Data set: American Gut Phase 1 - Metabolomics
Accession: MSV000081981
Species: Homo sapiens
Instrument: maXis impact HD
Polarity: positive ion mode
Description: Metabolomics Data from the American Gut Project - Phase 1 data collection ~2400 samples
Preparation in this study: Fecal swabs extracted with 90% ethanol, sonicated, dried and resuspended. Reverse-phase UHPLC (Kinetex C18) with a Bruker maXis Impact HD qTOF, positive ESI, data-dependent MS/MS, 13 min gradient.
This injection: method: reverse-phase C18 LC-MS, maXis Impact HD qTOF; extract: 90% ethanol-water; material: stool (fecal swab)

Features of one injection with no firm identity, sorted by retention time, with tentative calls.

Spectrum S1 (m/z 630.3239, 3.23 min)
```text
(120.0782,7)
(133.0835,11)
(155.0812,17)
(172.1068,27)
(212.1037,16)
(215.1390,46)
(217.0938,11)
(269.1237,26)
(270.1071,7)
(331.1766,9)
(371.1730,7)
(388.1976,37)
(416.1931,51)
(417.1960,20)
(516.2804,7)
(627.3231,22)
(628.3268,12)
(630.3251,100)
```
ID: Best ion formula, uncertain: C30H44N7O8+.
Annotated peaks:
  m/z 155.0812 C7H11N2O2+
  m/z 172.1068 C7H14N3O2+
  m/z 215.1390 C10H19N2O3+
  m/z 270.1071 C11H16N3O5+
  m/z 516.2804 C26H38N5O6+
  m/z 630.3251 C30H44N7O8+ (precursor)

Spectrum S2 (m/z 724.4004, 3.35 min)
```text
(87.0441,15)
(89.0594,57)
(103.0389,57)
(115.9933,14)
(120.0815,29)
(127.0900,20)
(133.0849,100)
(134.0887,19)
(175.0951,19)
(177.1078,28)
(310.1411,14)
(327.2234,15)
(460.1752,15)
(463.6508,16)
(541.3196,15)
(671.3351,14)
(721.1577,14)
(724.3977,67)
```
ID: Small ions: 103.0389 C4H7O3+, 89.0594 C4H9O2+, 87.0441 C4H7O2+. Commonly read as 89.0594 (polyethylene glycol unit), though other structures fit. No confident formula. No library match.

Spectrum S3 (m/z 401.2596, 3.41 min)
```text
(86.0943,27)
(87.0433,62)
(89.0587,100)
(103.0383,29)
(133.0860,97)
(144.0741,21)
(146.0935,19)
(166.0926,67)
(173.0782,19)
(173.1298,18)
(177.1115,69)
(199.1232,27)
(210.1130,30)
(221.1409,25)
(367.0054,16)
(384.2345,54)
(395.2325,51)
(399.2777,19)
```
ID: Small ions: 133.0860 C6H13O3+, 103.0383 C4H7O3+, 89.0587 C4H9O2+, 87.0433 C4H7O2+. Commonly read as 133.0860 (polyethylene glycol unit), 89.0587 (polyethylene glycol unit), though other structures fit. No confident formula. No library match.

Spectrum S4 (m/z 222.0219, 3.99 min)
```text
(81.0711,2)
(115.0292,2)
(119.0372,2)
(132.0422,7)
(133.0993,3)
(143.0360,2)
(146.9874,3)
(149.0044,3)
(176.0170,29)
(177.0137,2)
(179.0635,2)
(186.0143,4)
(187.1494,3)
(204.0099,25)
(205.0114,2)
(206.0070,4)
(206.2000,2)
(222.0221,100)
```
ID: Best ion formula, uncertain: C10H8NO3S+. A better scan would help confirm this.

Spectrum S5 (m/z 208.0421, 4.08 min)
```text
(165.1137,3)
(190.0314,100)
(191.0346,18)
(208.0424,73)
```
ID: Best ion formula, uncertain: C10H10NO2S+. A better scan would help confirm this.
Annotated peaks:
  m/z 190.0314 C10H8NOS+
  m/z 208.0424 C10H10NO2S+ (precursor)
Possible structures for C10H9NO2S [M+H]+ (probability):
  Cc1cc(C(=O)O)c(-n2cccc2)s1 (0.12)
  Aeruginol, OCc1csc(-c2ccccc2O)n1 (0.03)
  3-(1,3-benzothiazol-2-yl)propanoic acid, O=C(O)CCc1nc2ccccc2s1 (0.03)
  something else (0.82)

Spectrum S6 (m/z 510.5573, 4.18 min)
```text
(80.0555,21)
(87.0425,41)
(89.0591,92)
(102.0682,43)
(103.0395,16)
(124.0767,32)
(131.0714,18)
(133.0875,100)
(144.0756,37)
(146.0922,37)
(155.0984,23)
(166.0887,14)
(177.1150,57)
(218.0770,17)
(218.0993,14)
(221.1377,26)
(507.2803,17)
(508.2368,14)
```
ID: Small ions: 144.0756 C5H10N3O2+, 103.0395 C4H7O3+, 89.0591 C4H9O2+. Commonly read as 89.0591 (polyethylene glycol unit), though other structures fit. No confident formula. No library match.

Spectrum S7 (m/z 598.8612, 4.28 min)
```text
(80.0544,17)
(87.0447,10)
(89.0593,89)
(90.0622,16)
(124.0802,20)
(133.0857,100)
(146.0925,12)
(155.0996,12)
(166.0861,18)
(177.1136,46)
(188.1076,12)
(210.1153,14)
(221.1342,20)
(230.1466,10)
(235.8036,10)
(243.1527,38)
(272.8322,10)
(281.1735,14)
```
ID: Small ions: 133.0857 C6H13O3+, 89.0593 C4H9O2+, 87.0447 C4H7O2+. Commonly read as 133.0857 (polyethylene glycol unit), 89.0593 (polyethylene glycol unit), though other structures fit. No confident formula. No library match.

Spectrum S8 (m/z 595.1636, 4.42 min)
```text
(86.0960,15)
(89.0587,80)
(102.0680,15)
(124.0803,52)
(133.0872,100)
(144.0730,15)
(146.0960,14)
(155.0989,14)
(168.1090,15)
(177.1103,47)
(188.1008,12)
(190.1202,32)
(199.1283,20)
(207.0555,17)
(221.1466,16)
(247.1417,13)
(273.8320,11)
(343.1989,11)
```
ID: Small ions: 146.0960 C10H12N+, 89.0587 C4H9O2+, 86.0960 C5H12N+. Commonly read as 89.0587 (polyethylene glycol unit), 86.0960 (leucine or isoleucine immonium), though other structures fit. No confident formula. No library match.

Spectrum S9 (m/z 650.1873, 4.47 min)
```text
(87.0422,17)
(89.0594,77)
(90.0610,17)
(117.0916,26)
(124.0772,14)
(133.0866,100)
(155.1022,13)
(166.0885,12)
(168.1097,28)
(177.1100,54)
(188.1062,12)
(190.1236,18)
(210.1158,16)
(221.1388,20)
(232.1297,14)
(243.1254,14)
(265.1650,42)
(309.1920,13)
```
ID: Small ions: 117.0916 C6H13O2+, 89.0594 C4H9O2+. Commonly read as 89.0594 (polyethylene glycol unit), though other structures fit. No confident formula. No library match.

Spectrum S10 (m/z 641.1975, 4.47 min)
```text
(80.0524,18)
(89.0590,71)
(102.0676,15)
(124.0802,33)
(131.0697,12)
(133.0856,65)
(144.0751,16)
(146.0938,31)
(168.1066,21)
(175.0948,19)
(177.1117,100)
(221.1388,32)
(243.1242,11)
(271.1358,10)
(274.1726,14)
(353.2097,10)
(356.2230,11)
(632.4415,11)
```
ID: Small ions: 89.0590 C4H9O2+. Commonly read as 89.0590 (polyethylene glycol unit), though other structures fit. No confident formula. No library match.

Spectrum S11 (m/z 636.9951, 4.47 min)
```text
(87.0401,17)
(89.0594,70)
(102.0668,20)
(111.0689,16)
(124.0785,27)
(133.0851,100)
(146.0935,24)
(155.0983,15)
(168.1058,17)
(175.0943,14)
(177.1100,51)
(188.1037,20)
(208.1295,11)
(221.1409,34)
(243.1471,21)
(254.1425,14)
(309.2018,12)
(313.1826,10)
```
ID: Small ions: 89.0594 C4H9O2+. Commonly read as 89.0594 (polyethylene glycol unit), though other structures fit. No confident formula. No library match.

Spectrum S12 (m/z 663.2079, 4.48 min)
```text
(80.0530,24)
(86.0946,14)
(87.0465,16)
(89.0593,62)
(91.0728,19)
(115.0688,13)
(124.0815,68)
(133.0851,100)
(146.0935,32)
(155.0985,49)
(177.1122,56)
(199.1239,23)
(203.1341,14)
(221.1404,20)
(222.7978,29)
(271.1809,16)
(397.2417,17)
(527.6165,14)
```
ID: Small ions: 89.0593 C4H9O2+. Commonly read as 89.0593 (polyethylene glycol unit), though other structures fit. No confident formula. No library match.

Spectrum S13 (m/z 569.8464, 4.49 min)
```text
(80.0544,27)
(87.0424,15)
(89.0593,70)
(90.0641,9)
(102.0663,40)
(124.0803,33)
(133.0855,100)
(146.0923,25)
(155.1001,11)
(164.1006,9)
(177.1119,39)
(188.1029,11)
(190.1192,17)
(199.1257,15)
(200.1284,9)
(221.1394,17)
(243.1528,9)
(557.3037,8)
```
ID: Small ions: 89.0593 C4H9O2+. Commonly read as 89.0593 (polyethylene glycol unit), though other structures fit. No confident formula. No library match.

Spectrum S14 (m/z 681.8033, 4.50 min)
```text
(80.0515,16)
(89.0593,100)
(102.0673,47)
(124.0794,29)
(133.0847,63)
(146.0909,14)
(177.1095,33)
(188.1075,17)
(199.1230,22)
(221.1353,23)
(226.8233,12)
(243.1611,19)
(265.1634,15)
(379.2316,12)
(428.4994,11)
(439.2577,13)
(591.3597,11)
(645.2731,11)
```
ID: Small ions: 89.0593 C4H9O2+. Commonly read as 89.0593 (polyethylene glycol unit), though other structures fit. No confident formula. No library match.

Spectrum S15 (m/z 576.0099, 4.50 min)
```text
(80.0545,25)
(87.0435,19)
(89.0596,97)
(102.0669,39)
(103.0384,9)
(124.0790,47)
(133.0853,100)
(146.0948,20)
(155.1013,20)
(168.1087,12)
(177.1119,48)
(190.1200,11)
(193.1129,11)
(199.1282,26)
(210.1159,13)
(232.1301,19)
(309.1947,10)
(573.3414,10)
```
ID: Small ions: 103.0384 C4H7O3+, 89.0596 C4H9O2+, 87.0435 C4H7O2+. Commonly read as 89.0596 (polyethylene glycol unit), though other structures fit. No confident formula. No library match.

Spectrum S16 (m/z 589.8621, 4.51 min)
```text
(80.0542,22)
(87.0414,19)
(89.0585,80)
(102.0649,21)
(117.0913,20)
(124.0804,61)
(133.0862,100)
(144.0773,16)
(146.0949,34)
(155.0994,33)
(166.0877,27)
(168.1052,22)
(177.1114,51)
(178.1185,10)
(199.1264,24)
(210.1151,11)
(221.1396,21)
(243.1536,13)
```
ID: Small ions: 133.0862 C6H13O3+, 117.0913 C6H13O2+, 102.0649 C3H8N3O+, 89.0585 C4H9O2+. Commonly read as 133.0862 (polyethylene glycol unit), 89.0585 (polyethylene glycol unit), though other structures fit. No confident formula. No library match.

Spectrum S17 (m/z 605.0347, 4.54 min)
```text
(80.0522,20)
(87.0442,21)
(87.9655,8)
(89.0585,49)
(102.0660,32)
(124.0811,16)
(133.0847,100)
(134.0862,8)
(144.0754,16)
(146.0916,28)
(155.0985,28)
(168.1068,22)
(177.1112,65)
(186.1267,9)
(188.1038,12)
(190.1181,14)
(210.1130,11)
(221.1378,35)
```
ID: Small ions: 146.0916 C5H12N3O2+, 144.0754 C5H10N3O2+, 89.0585 C4H9O2+, 87.0442 C4H7O2+. Commonly read as 89.0585 (polyethylene glycol unit), though other structures fit. No confident formula. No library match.

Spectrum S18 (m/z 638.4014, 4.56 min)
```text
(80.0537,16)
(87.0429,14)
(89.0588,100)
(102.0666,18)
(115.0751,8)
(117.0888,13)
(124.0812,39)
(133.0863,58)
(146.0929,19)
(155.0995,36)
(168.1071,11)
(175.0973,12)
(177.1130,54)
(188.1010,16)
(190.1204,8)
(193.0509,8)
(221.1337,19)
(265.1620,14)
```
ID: Small ions: 133.0863 C6H13O3+, 89.0588 C4H9O2+, 87.0429 C4H7O2+. Commonly read as 133.0863 (polyethylene glycol unit), 89.0588 (polyethylene glycol unit), though other structures fit. No confident formula. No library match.

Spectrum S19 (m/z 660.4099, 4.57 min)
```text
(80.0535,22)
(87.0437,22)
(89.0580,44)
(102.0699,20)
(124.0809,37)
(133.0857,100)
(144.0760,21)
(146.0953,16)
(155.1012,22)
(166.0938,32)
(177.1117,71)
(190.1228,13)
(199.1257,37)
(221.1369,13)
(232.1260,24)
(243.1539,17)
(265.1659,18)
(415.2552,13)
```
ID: Small ions: 146.0953 C10H12N+, 144.0760 C5H10N3O2+, 133.0857 C6H13O3+, 87.0437 C4H7O2+. Commonly read as 133.0857 (polyethylene glycol unit), though other structures fit. No confident formula. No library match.

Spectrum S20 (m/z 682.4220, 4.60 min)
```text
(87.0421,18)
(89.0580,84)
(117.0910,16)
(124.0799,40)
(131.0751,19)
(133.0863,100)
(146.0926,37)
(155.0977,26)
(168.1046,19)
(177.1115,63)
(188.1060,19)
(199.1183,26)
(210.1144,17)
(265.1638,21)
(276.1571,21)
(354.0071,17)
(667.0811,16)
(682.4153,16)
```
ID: Small ions: 133.0863 C6H13O3+, 117.0910 C6H13O2+. Commonly read as 133.0863 (polyethylene glycol unit), though other structures fit. No confident formula. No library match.

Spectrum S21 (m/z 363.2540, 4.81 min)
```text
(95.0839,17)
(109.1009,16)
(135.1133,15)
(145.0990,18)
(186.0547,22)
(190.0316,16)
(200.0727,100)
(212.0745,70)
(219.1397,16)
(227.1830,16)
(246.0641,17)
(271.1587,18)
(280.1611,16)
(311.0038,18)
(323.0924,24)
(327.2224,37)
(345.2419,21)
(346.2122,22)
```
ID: Best ion formula, uncertain: C22H35O4+. Some main peaks are unassigned, so the spectrum may be mixed.

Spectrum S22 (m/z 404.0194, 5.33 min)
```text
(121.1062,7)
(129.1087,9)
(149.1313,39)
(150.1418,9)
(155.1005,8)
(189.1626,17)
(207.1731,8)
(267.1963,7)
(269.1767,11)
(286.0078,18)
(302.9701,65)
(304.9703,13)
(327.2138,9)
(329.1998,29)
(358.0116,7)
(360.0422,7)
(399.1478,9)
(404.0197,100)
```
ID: Mass differences fit CH2O2 to 358.0116. Small ions: 149.1313 C11H17+. No confident formula. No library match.

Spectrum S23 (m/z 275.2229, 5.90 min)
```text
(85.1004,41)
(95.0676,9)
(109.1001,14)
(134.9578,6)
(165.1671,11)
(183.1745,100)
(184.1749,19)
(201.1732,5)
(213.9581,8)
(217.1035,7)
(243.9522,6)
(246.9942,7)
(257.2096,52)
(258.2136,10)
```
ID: Ranked ion formulas (unconfirmed): C15H31O4+ (48% of fragment height). If right, neutral C15H30O4, [M+H]+. Assuming C15H31O4+: fragments: 257.2096 C15H29O3+, 183.1745 C12H23O+, 109.1001 C8H13+, 85.1004 C6H13+. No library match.

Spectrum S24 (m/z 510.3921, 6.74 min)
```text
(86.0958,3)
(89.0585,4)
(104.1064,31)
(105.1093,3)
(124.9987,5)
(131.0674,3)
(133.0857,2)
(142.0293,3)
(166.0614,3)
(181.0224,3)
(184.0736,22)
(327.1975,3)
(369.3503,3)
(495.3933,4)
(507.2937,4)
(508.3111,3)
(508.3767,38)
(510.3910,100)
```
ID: Composition C26H57NO6P+; not identified further.
Annotated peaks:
  m/z 86.0958 C5H12N+
  m/z 104.1064 C5H14NO+
  m/z 124.9987 C2H6O4P+
  m/z 166.0614 C5H13NO3P+
  m/z 184.0736 C5H15NO4P+
  m/z 510.3910 C26H57NO6P+ (precursor)

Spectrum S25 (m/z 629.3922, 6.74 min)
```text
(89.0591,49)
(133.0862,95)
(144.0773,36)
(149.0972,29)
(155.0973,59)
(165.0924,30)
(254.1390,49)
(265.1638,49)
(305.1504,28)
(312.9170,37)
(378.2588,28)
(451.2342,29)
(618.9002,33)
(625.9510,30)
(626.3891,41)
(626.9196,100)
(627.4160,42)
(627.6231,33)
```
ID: Small ions: 133.0862 C6H13O3+, 89.0591 C4H9O2+. Commonly read as 133.0862 (polyethylene glycol unit), 89.0591 (polyethylene glycol unit), though other structures fit. No confident formula. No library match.
